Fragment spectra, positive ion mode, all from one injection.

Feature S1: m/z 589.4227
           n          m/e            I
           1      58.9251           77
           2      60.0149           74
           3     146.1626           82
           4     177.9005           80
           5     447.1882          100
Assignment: Ion formula probably C32H62O7P+. This scan alone may not settle the call. tR 1267 s.

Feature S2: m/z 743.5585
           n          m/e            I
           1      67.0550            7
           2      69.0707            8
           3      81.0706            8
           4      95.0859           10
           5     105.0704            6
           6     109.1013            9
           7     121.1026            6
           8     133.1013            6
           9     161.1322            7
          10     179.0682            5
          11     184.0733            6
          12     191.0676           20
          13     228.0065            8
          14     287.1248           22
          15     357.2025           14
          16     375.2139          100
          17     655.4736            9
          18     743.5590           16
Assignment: Ion formula probably C47H76NaO5+. tR 1269 s.

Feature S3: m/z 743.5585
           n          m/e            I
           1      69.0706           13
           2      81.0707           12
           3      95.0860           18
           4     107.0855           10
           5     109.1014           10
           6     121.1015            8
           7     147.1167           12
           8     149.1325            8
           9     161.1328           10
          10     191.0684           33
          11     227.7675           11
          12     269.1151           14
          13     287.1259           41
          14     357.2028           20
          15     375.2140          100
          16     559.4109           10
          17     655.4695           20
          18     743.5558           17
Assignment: Ion formula probably C47H76NaO5+. tR 1274 s.

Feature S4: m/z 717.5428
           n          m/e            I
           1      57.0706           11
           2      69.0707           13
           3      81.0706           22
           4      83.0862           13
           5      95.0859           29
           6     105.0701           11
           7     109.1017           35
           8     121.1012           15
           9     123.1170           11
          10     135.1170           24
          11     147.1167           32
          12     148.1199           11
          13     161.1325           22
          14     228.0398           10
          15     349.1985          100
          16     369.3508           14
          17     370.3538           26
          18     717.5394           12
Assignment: By mass alone: 135.1170 C10H15+, 123.1170 C9H15+, 109.1017 C8H13+, 105.0701 C8H9+, 95.0859 C7H11+, 83.0862 C6H11+, 81.0706 C6H9+, 57.0706 C4H9+. tR 1269 s.

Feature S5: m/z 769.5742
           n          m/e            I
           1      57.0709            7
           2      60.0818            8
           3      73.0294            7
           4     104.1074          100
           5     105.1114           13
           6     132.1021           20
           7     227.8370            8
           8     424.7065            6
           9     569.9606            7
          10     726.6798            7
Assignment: By mass alone: 132.1021 C6H14NO2+, 104.1074 C5H14NO+. Possible markers: 104.1074 (choline). tR 1274 s.

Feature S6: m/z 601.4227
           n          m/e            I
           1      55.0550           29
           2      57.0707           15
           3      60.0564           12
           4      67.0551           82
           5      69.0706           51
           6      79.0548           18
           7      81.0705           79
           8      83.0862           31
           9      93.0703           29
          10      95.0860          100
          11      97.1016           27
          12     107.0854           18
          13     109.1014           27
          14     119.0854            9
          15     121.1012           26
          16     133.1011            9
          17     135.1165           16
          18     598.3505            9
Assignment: By mass alone: 121.1012 C9H13+, 109.1014 C8H13+, 97.1016 C7H13+, 95.0860 C7H11+, 93.0703 C7H9+, 83.0862 C6H11+, 81.0705 C6H9+, 79.0548 C6H7+, 69.0706 C5H9+. tR 1267 s.

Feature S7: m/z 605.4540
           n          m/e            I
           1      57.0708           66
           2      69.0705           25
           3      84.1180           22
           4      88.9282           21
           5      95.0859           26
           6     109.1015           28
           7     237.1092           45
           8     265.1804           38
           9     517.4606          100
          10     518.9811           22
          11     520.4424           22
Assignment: By mass alone: 109.1015 C8H13+, 95.0859 C7H11+, 69.0705 C5H9+. tR 1267 s.

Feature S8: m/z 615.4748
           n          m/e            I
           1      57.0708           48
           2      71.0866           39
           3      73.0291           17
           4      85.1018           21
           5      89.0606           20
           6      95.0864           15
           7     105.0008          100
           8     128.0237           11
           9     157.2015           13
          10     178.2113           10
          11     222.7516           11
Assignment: By mass alone: 95.0864 C7H11+, 85.1018 C6H13+, 73.0291 C3H5O2+. tR 1272 s.

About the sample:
Sample origin: Homo sapiens
MS platform: Q Exactive Plus
Study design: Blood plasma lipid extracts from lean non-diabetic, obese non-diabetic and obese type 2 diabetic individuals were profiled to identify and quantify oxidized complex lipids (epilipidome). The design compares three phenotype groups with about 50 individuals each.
Clinical group: lean, no diabetes
Extract: MTBE/methanol
Material: blood plasma
Dataset: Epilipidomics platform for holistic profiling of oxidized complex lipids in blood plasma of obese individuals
